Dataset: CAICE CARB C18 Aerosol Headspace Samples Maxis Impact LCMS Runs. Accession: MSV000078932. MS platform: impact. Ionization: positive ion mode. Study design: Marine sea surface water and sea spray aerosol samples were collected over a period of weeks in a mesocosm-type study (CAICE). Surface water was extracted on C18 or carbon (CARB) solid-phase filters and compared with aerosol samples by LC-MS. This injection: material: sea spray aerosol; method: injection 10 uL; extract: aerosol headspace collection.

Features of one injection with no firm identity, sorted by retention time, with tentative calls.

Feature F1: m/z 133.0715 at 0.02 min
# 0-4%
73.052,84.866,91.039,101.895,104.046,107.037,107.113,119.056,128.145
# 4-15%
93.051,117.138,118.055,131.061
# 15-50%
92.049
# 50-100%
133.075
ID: Not annotated.

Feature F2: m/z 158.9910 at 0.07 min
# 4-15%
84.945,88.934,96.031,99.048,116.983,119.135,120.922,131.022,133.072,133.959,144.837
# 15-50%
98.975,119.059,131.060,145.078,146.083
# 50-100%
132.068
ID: Reads as inorganic or metal-containing ion. A better scan would help confirm this.

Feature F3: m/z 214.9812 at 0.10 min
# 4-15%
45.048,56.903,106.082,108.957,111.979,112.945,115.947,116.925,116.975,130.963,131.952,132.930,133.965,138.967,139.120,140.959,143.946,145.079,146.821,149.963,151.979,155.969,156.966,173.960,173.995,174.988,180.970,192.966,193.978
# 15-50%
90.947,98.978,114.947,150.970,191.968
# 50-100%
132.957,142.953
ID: Reads as inorganic or metal-containing ion.

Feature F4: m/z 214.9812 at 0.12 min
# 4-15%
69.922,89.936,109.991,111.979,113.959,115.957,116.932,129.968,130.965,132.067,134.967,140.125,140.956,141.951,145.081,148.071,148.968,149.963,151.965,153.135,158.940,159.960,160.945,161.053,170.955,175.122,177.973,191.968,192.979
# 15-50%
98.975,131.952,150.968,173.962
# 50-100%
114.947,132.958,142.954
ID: Reads as inorganic or metal-containing ion.

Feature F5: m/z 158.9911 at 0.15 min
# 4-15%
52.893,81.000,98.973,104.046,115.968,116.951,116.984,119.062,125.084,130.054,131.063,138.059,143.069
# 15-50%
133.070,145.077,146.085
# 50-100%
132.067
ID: Reads as inorganic or metal-containing ion. A better scan would help confirm this.

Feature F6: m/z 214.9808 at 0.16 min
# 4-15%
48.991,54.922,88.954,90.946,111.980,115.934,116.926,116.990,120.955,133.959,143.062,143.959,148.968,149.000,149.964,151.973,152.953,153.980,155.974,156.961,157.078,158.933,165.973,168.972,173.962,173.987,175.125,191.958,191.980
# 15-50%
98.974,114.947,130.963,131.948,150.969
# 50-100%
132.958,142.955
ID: Reads as inorganic or metal-containing ion.

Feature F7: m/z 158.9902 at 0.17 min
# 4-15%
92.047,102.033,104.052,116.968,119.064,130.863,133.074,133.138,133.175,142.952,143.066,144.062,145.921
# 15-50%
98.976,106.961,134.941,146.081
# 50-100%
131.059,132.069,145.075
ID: Reads as inorganic or metal-containing ion. A better scan would help confirm this.

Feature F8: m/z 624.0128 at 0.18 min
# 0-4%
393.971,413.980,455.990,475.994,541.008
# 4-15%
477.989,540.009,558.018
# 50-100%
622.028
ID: Reads as inorganic or metal-containing ion. A better scan would help confirm this.

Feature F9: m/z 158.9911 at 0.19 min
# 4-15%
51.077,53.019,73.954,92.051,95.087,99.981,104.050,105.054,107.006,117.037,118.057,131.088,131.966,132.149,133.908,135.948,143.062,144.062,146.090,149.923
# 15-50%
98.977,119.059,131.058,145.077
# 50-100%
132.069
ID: Reads as inorganic or metal-containing ion. A better scan would help confirm this.

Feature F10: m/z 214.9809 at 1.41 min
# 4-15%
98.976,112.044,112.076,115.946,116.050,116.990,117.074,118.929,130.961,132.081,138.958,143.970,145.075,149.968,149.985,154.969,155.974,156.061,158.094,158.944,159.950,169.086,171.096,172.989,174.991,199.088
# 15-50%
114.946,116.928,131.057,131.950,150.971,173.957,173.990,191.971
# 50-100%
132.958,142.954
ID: Reads as inorganic or metal-containing ion. A better scan would help confirm this.

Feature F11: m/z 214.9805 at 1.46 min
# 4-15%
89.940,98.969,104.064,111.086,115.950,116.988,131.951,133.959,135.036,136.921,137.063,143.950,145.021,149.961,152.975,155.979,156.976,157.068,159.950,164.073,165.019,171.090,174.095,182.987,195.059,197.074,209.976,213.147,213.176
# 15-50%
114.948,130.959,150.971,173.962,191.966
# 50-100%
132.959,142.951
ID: Reads as inorganic or metal-containing ion. A better scan would help confirm this.

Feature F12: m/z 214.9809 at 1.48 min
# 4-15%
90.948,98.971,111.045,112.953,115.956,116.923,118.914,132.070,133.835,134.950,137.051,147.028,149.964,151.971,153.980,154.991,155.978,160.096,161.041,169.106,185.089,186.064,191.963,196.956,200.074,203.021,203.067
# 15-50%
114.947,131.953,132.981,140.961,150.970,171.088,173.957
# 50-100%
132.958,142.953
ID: Reads as inorganic or metal-containing ion. A better scan would help confirm this.

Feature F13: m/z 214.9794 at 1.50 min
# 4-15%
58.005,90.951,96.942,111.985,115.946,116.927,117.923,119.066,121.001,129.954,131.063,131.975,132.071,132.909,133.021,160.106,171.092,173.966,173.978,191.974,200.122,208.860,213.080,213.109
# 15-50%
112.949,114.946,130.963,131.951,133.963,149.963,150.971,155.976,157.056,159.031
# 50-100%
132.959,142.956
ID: Reads as inorganic or metal-containing ion. A better scan would help confirm this.

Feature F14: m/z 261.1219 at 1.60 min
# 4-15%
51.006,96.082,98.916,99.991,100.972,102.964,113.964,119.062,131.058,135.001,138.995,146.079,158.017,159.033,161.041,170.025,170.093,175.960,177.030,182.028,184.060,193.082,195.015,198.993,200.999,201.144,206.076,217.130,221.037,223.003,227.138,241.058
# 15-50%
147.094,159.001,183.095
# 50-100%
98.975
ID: Best ion formula, uncertain: C14H17N2O3+. A better scan would help confirm this. Some main peaks are unassigned, so the spectrum may be mixed.

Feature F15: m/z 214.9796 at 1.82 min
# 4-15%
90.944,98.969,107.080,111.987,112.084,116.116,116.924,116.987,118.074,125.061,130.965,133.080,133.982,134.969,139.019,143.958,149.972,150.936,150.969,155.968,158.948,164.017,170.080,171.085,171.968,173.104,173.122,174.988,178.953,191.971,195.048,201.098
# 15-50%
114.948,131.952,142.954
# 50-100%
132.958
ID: Reads as inorganic or metal-containing ion. A better scan would help confirm this.

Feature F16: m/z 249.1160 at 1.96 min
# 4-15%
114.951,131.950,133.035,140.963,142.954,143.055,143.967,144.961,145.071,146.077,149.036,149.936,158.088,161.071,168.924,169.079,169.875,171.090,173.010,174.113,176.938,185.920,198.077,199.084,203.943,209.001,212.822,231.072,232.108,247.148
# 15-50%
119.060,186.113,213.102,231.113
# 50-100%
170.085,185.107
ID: Candidate ion formulas, none certain: C12H17N4S+ (score 0.25, explains 47%).
